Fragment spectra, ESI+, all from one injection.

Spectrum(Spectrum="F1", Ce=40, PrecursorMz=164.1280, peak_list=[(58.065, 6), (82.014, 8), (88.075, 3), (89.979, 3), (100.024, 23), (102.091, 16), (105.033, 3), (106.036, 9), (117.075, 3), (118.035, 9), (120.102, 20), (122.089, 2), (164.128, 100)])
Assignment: Best ion formula, uncertain: C7H18NO3+. The call may need more than this one scan. It comes off at 728 s.

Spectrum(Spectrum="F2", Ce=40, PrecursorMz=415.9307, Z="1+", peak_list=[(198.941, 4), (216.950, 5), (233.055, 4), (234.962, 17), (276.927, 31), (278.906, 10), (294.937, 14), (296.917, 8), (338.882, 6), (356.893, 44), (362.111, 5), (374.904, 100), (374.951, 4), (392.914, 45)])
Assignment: Reads as inorganic or metal-containing ion. (p = 0.80). It comes off at 728 s.

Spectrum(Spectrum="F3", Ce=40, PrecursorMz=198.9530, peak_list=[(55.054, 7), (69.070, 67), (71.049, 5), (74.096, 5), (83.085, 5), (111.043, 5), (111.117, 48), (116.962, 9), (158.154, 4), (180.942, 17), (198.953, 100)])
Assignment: Composition CH6NaO6P2+; not identified further. It comes off at 728 s.

Spectrum(Spectrum="F4", Ce=40, PrecursorMz=74.0600, peak_list=[(56.050, 8, "C3H6N+"), (57.034, 2, "C3H5O+"), (57.070, 2), (61.648, 2), (74.060, 100, "C3H8NO+ precursor")])
Assignment: C3H8NO+; most likely C3H7NO as [M+H]+. No structure assigned. (p = 0.92) The spectrum may be mixed. It comes off at 728 s.
Possible structures for C3H7NO [M+H]+ (probability): Aminoacetone, CC(=O)CN, p=32%; something else, p=68%

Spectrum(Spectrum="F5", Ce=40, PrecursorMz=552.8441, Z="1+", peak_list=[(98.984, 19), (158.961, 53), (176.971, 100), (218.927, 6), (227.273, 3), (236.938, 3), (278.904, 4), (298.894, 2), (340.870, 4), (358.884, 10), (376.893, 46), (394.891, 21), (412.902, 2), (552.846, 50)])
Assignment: Reads as inorganic or metal-containing ion. (p = 0.80). It comes off at 729 s.

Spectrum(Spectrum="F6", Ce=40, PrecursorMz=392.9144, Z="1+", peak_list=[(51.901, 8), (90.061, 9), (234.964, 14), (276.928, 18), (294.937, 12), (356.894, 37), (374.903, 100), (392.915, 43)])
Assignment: Reads as inorganic or metal-containing ion. (p = 0.80). It comes off at 729 s.

Spectrum(Spectrum="F7", Ce=40, PrecursorMz=127.1116, peak_list=[(53.039, 8, "C4H5+"), (55.054, 13, "C4H7+"), (70.005, 8), (73.065, 14, "C4H9O+"), (79.054, 19, "C6H7+"), (79.907, 8), (81.070, 100, "C6H9+"), (102.853, 7), (109.065, 70), (109.101, 28, "C8H13+"), (121.977, 7), (127.112, 11, "C8H15O+ precursor")])
Assignment: C8H15O+; most likely C8H14O as [M+H]+. No structure assigned. (p = 0.88). It comes off at 730 s.

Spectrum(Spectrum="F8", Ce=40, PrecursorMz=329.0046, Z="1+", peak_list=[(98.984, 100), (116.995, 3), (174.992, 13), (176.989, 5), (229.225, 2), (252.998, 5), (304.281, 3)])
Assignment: Composition C9H19Cl3O4P+; not identified further. Likely class: Organic phosphoric acids and derivatives. The selected precursor is its M+2 isotope peak. (p = 0.91). It comes off at 730 s.

Spectrum(Spectrum="F9", Ce=40, PrecursorMz=141.0909, peak_list=[(67.055, 21, "C5H7+"), (81.070, 22, "C6H9+"), (95.086, 100, "C7H11+"), (123.080, 42, "C8H11O+"), (141.091, 59, "C8H13O2+ precursor")])
Assignment: C8H13O2+; most likely C8H12O2 as [M+H]+. No structure assigned. (p = 0.89). It comes off at 731 s.

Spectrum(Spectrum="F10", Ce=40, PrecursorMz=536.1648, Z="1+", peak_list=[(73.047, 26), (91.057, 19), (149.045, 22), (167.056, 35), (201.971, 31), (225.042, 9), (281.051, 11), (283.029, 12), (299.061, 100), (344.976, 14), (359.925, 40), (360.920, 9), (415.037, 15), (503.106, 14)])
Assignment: Fragments with one fitting formula: 167.056 C6H7N4O2+, 149.045 C6H5N4O+. It comes off at 732 s.

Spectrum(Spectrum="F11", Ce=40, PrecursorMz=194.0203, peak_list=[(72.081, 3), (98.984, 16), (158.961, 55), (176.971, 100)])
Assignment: Reads as inorganic or metal-containing ion. (p = 0.80) The spectrum may be mixed. It comes off at 732 s.

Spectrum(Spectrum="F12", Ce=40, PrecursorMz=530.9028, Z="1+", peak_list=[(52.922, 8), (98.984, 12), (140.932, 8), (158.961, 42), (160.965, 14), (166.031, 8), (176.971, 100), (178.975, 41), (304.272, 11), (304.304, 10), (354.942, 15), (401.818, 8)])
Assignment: Reads as inorganic or metal-containing ion. (p = 0.80). It comes off at 732 s.

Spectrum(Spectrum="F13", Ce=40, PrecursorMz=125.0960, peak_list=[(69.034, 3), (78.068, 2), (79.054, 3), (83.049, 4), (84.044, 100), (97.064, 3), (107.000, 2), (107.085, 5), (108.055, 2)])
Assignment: Best ion formula, uncertain: C8H13O+. The spectrum may be mixed. It comes off at 733 s.

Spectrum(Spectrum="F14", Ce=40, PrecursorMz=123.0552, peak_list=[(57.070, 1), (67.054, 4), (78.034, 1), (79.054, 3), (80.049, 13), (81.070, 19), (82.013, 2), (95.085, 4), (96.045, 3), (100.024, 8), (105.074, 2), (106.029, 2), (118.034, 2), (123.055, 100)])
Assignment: [M+H]+ of C6H6N2O; best candidate, uncertain: Nicotinamide, NC(=O)c1cccnc1. The spectrum may be mixed. It comes off at 733 s.

Spectrum(Spectrum="F15", Ce=40, PrecursorMz=158.9606, peak_list=[(51.000, 1), (64.979, 3), (72.081, 1), (78.994, 6), (95.997, 1), (97.005, 3), (98.984, 1), (112.955, 1, "H3O3P2+"), (115.123, 1), (117.959, 1), (140.950, 2, "CH3O4P2+"), (158.961, 100, "CH5O5P2+ precursor")])
Assignment: Composition CH5O5P2+; not identified further. A better scan would help confirm this. (p = 0.92). It comes off at 734 s.
Possible structures (probability): Medronic acid, O=P(O)(O)CP(=O)(O)O as [M+H-H2O]+, p=30%; O=P1(O)CP(=O)(O)O1 as [M+H]+, p=10%; O=P(=O)CP(=O)(O)O as [M+H]+, p=7%; CP1(=O)OP(=O)(O)O1 as [M+H]+, p=3%; something else, p=50%

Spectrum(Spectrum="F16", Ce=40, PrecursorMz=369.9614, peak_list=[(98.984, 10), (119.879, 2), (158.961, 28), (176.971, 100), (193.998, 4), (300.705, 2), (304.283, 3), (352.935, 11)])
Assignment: Reads as inorganic or metal-containing ion. (p = 0.80). It comes off at 734 s.

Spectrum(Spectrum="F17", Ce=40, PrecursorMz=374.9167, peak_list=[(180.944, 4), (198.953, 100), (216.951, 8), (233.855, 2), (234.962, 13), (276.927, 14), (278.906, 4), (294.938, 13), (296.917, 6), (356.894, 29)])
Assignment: Reads as inorganic or metal-containing ion. (p = 0.80). It comes off at 735 s.

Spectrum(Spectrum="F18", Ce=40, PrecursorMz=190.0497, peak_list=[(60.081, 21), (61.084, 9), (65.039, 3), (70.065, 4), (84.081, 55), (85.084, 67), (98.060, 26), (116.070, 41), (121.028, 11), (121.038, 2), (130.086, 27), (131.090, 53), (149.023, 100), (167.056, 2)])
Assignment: Best ion formula, uncertain: C10H8NO3+. A better scan would help confirm this. Some main peaks are unassigned, so the spectrum may be mixed. The spectrum may be mixed. It comes off at 735 s.

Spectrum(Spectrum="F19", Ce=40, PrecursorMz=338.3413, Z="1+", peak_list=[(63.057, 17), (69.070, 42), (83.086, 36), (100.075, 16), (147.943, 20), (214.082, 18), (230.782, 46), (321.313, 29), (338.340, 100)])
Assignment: C22H44NO+; most likely C22H43NO as [M+H]+. No structure assigned. It comes off at 735 s.

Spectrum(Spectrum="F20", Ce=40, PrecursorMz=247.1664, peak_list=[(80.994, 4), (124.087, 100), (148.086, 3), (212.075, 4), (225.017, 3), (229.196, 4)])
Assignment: The ion at 124.087 would be the monomer if this is a proton-bound dimer. Fragments with one fitting formula: 124.087 C6H10N3+. Formula candidates: C12H19N6+ (score 0.52, explains 61%). It comes off at 735 s.

Spectrum(Spectrum="F21", Ce=40, PrecursorMz=241.1544, Z="1+", peak_list=[(81.070, 7, "C6H9+"), (125.107, 73, "C7H13N2+"), (126.092, 9, "C7H12NO+"), (158.961, 17), (171.113, 100, "C8H15N2O2+"), (176.973, 7), (199.942, 7), (217.953, 17), (234.961, 15), (235.963, 65), (241.155, 98, "C12H21N2O3+ precursor")])
Assignment: Best ion formula, uncertain: C12H21N2O3+. (p = 0.64). It comes off at 735 s.

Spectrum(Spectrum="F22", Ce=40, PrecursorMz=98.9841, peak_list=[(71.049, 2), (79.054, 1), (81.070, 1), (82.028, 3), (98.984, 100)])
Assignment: Best ion formula, uncertain: H4O4P+. Possibly formed in the source. It comes off at 736 s.

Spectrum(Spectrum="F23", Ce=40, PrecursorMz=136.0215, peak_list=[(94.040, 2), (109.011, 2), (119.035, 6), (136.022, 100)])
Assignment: Best ion formula, uncertain: C7H6NS+. The spectrum may be mixed. It comes off at 737 s.

Spectrum(Spectrum="F24", Ce=40, PrecursorMz=72.0807, peak_list=[(55.054, 3, "C4H7+"), (57.925, 1), (64.700, 1), (72.081, 100, "C4H10N+ precursor")])
Assignment: Composition C4H10N+; not identified further. A better scan would help confirm this. (p = 0.98). It comes off at 737 s.

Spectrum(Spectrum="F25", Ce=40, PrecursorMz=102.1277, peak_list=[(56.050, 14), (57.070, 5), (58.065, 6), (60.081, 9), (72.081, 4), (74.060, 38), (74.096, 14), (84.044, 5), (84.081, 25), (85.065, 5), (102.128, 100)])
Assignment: C6H16N+; most likely C6H15N as [M+H]+. No structure assigned. The spectrum may be mixed. It comes off at 737 s.

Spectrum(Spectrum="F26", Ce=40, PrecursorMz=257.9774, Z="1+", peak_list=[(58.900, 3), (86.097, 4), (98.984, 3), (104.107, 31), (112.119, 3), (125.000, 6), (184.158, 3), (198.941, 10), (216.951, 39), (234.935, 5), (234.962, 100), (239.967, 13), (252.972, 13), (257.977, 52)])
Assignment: Reads as inorganic or metal-containing ion. (p = 0.80). It comes off at 737 s.

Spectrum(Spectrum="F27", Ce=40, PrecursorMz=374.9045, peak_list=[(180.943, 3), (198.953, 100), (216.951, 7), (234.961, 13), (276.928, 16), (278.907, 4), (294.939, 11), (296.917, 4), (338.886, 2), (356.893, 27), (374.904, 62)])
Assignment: Reads as inorganic or metal-containing ion. (p = 0.80) The spectrum may be mixed. It comes off at 738 s.

Spectrum(Spectrum="F28", Ce=40, PrecursorMz=212.0950, Z="1+", peak_list=[(57.070, 3), (58.065, 21, "C3H8N+"), (59.049, 15, "C3H7O+"), (72.081, 70, "C4H10N+"), (88.075, 10, "C4H10NO+"), (90.091, 90, "C4H12NO+"), (102.000, 5, "C3H4NOS+"), (123.011, 4), (125.007, 100), (140.999, 4), (158.026, 3), (170.064, 35), (177.923, 3), (199.908, 3)])
Assignment: C7H18NO4S+; most likely C7H17NO4S as [M+H]+. No structure assigned. Likely class: Organic sulfonic acids and derivatives. (p = 0.74). It comes off at 739 s.
Possible structures for C7H17NO4S [M+H]+ (probability): C[N+](C)(CCO)CCCS(=O)(=O)[O-], p=34%; CCN(CCO)CCCS(=O)(=O)O (in silico), p=4%; something else, p=62%

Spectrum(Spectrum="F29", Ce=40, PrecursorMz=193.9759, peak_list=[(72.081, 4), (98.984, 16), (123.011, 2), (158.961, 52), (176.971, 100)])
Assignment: Reads as inorganic or metal-containing ion. (p = 0.80) The spectrum may be mixed. It comes off at 740 s.

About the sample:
MS platform: Thermo Q Exactive HF-X Orbitrap
Run details: method: data-dependent MS/MS, positive mode; run type: pooled QC; material: Brain; chromatography: HILIC; SeQuant ZIC- pHILIC (150 x 2.1mm,5um)
Study: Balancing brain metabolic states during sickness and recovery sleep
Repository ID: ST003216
